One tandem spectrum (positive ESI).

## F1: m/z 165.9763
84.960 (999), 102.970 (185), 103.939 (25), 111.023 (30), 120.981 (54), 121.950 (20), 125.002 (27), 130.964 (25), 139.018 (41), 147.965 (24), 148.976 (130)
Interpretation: Likely inorganic or metal-containing ion. (p = 0.80). Eluted at 0.3 min.

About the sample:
Organism or sample type: Mus musculus
MS platform: Q Exactive HF
This injection: material: pancreatic islets
Title: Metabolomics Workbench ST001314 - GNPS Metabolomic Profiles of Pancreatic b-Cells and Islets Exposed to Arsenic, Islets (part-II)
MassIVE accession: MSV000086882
